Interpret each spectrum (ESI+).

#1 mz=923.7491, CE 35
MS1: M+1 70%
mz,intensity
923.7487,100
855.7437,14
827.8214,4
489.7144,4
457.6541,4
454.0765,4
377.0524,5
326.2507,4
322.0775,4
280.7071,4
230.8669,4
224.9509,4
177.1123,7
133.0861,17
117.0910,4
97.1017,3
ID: Tentative composition C57H104KO6+. Eluted at 12.8 min.
Peak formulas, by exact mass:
- 97.1017 C7H13+
- 117.0910 C6H13O2+
- 855.7437 C55H99O6+
- 923.7487 precursor

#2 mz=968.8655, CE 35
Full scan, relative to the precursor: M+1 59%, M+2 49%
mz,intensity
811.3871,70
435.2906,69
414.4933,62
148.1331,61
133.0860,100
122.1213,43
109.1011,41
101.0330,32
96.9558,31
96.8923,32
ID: Tentative composition C62H114NO6+. Confidence 0.81. Eluted at 12.8 min.
Peak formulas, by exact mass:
- 109.1011 C8H13+
- 435.2906 C29H39O3+

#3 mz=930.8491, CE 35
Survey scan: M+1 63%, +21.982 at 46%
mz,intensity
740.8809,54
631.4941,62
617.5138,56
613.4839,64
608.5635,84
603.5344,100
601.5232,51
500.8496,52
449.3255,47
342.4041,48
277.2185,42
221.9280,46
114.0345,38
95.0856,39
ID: Tentative composition C59H112NO6+. Eluted at 12.8 min.

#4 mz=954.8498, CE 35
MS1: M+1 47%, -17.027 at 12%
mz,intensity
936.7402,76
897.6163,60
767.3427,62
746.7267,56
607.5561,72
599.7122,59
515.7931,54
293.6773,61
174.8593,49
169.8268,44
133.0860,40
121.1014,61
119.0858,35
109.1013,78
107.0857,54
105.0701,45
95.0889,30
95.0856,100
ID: Tentative composition C61H112NO6+. Eluted at 12.8 min.

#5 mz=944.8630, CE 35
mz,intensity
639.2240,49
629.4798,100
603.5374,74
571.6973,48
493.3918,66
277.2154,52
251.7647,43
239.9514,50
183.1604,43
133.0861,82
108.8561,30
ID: The ion is C60H114NO6+. This scan alone may not settle the call. Eluted at 12.8 min.

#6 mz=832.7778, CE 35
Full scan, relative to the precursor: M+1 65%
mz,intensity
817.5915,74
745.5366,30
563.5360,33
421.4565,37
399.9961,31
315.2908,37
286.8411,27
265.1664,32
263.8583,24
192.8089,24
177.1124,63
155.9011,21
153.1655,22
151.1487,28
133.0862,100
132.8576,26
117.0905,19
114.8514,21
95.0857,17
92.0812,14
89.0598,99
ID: The ion is C53H102NO5+. This scan alone may not settle the call. Confidence 0.90. Eluted at 12.8 min.
Peak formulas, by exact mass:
- 95.0857 C7H11+
- 117.0905 C6H13O2+
- 151.1487 C11H19+
- 265.1664 C15H23NO3+•
- 315.2908 C19H39O3+

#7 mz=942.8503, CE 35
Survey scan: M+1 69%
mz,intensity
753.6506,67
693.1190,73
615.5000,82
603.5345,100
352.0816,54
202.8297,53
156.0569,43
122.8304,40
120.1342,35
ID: Likely formula C60H108O6 ([M+NH4]+, ion C60H112NO6+). Eluted at 12.8 min.

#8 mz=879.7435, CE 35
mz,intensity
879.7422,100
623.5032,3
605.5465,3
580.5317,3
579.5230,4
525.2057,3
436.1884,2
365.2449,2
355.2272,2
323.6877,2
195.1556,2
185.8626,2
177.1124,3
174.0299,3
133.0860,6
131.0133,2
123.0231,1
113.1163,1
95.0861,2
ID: Likely formula C55H100O6 ([M+Na]+, ion C55H100NaO6+). Class: Glycerolipids. This scan alone may not settle the call. Confidence 0.91. The spectrum may be mixed. Eluted at 12.7 min.
Peak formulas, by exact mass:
- 95.0861 C7H11+
- 355.2272 C23H31O3+
- 365.2449 C23H34NaO2+
- 605.5465 C37H74NaO4+
- 623.5032 C39H68NaO4+
- 879.7422 precursor

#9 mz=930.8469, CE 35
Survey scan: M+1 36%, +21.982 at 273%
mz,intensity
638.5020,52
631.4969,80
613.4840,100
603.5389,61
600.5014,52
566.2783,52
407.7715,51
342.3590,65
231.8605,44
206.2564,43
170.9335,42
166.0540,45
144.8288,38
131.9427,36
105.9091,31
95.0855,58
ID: The ion is C59H112NO6+. This scan alone may not settle the call. Some main peaks are unassigned, so the spectrum may be mixed. Eluted at 12.7 min.

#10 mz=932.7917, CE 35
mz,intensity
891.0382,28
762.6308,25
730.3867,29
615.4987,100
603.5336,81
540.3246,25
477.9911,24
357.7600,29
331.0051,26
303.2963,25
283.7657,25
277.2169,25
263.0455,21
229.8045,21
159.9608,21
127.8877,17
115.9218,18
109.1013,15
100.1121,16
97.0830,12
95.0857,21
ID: The ion is C57H106NO8+. This scan alone may not settle the call. Eluted at 12.8 min.

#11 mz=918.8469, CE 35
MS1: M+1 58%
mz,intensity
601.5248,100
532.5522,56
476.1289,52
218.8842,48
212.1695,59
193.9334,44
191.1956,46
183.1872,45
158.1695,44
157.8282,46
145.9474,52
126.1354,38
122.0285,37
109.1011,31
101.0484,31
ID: Tentative composition C58H112NO6+. This scan alone may not settle the call. Some main peaks are unassigned, so the spectrum may be mixed. Eluted at 12.9 min.

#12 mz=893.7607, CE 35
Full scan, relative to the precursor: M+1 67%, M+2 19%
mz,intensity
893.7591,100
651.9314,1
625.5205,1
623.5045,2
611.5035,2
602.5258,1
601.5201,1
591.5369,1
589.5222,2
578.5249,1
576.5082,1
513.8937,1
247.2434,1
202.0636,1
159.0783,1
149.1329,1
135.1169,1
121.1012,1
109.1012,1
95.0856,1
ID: Likely formula C56H102O6 ([M+Na]+, ion C56H102NaO6+). Class: Glycerolipids. Confidence 0.88. Eluted at 12.8 min.
Peak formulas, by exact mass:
- 95.0856 C7H11+
- 109.1012 C8H13+
- 149.1329 C11H17+
- 159.0783 C9H12NaO+
- 202.0636 C12H10O3+•
- 589.5222 C38H69O4+
- 591.5369 C38H71O4+
- 601.5201 C39H69O4+
- 625.5205 C41H69O4+
- 893.7591 precursor

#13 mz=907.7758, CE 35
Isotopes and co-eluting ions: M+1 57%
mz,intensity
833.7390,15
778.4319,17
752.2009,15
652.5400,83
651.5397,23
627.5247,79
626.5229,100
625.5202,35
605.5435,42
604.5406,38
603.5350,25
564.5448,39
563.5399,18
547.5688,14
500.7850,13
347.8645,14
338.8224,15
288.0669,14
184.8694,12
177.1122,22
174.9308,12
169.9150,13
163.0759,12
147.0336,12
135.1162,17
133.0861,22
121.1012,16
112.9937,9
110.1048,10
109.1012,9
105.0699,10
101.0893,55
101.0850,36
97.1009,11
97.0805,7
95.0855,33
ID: Tentative composition C57H104NaO6+. Eluted at 12.8 min.
Peak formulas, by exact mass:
- 95.0855 C7H11+
- 97.1009 C7H13+
- 105.0699 C8H9+
- 109.1012 C8H13+
- 163.0759 C10H11O2+
- 625.5202 C41H69O4+
- 626.5229 C39H71NaO4+•
- 652.5400 C41H73NaO4+•

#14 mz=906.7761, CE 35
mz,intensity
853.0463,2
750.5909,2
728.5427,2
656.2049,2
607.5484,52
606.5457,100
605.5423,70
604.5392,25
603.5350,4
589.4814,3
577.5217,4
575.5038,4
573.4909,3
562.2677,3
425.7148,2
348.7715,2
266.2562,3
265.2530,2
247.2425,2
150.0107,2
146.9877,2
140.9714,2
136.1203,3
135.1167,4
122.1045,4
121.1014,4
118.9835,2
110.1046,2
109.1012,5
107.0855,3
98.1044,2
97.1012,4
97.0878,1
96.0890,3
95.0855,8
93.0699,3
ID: The ion is C55H104NO8+. This scan alone may not settle the call. Eluted at 12.8 min.

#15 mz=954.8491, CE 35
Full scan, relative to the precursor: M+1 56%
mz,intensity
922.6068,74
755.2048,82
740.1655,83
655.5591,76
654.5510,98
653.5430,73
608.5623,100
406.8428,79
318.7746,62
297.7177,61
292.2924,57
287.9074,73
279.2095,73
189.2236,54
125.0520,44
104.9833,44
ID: The ion is C61H112NO6+. Some main peaks are unassigned, so the spectrum may be mixed. Eluted at 12.8 min.

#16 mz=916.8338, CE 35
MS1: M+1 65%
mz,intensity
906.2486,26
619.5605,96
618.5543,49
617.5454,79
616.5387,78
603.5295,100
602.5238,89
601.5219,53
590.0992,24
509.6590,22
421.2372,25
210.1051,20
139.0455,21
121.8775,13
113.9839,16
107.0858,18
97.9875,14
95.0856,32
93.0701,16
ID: The ion is C58H110NO6+. Eluted at 12.8 min.

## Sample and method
Species: Homo sapiens
Acquired on: Obitrap ID-X Tribrid
Decomposition stage: Fresh
Material: tibial bone
Method: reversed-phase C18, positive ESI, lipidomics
Time: 2-10 days (fresh, pre-placement)
Clinical group: deceased body donor
Project: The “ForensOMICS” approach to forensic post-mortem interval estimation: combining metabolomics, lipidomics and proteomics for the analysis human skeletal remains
